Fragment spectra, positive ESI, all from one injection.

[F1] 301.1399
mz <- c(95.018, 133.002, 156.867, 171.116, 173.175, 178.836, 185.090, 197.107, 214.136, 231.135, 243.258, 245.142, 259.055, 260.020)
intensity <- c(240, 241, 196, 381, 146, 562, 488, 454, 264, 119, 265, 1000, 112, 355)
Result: Ion formula probably C16H22NaO4+. This scan alone may not settle the call. Eluted at 33.3 min.

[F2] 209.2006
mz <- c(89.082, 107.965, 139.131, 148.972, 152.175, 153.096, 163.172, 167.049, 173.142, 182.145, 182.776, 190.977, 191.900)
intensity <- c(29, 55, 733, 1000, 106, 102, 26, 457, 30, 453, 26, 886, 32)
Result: Likely siloxane background ion. This scan alone may not settle the call. Eluted at 34.1 min.

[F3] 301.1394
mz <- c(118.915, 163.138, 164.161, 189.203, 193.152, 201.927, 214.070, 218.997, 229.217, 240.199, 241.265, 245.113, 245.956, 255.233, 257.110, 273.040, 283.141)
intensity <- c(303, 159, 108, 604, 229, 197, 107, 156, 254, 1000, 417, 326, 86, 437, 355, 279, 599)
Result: Ion formula probably C16H22NaO4+. This scan alone may not settle the call. Eluted at 29.8 min.

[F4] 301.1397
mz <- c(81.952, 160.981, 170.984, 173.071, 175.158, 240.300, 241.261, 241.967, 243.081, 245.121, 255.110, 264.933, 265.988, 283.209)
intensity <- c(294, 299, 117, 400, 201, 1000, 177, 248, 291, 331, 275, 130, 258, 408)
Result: Ion formula probably C16H22NaO4+. This scan alone may not settle the call. Eluted at 32.0 min.

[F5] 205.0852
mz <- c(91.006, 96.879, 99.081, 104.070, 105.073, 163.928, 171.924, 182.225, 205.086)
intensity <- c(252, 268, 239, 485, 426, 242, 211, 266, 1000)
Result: Ion formula probably C12H13O3+. This scan alone may not settle the call. Eluted at 31.5 min.

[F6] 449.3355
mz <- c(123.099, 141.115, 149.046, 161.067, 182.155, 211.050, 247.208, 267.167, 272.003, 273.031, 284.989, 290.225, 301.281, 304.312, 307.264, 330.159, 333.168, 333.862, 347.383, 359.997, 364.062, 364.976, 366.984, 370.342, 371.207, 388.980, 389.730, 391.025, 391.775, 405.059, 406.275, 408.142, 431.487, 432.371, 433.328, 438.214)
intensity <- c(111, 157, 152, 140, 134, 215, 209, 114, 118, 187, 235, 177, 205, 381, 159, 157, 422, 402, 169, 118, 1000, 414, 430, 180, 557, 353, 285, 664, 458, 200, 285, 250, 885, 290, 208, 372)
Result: Ion formula probably C26H45N2O4+. This scan alone may not settle the call. Much of the strong signal is not assigned to this ion. Eluted at 32.8 min.

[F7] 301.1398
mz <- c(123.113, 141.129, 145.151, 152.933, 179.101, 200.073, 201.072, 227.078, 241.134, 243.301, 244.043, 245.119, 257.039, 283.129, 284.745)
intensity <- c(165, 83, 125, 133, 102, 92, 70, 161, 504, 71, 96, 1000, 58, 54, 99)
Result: Ion formula probably C16H22NaO4+. This scan alone may not settle the call. Eluted at 31.4 min.

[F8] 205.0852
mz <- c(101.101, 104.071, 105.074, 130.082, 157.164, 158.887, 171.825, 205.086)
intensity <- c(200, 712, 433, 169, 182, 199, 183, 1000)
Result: Ion formula probably C12H13O3+. This scan alone may not settle the call. Eluted at 31.1 min.

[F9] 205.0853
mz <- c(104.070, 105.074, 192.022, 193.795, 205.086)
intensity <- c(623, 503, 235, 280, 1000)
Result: Ion formula probably C12H13O3+. This scan alone may not settle the call. Eluted at 33.5 min.

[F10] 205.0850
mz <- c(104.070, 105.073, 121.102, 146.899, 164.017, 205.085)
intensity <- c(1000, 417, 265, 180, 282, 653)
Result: The ion is C12H13O3+. This scan alone may not settle the call. Eluted at 29.8 min.

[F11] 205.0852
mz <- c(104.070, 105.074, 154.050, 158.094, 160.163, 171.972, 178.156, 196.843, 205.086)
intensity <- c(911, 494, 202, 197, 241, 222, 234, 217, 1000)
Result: The ion is C12H13O3+. This scan alone may not settle the call. Eluted at 32.2 min.

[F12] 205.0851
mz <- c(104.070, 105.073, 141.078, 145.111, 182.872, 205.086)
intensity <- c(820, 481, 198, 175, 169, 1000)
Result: Ion formula probably C12H13O3+. This scan alone may not settle the call. Eluted at 30.4 min.

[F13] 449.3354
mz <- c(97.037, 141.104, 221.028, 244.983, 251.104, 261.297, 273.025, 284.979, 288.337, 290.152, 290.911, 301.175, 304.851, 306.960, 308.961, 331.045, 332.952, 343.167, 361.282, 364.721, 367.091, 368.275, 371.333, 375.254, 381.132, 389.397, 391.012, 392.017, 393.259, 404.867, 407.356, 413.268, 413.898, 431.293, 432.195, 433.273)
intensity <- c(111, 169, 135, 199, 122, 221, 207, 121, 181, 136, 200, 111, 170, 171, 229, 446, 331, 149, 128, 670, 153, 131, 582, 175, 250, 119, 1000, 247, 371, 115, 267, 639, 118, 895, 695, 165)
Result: Ion formula probably C26H45N2O4+. This scan alone may not settle the call. Much of the strong signal is not assigned to this ion. Eluted at 33.9 min.

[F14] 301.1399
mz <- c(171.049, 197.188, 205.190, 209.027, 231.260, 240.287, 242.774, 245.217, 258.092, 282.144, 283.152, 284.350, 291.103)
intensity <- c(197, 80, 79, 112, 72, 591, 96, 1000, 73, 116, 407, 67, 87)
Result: Ion formula probably C16H22NaO4+. This scan alone may not settle the call. Eluted at 32.5 min.

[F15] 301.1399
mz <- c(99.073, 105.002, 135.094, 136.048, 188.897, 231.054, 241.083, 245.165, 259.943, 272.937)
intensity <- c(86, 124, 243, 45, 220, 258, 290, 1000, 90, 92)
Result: Ion formula probably C16H22NaO4+. This scan alone may not settle the call. Eluted at 33.8 min.

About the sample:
Organism or sample type: Homo sapiens
Instrument: LTQ Velos ETD
Sample: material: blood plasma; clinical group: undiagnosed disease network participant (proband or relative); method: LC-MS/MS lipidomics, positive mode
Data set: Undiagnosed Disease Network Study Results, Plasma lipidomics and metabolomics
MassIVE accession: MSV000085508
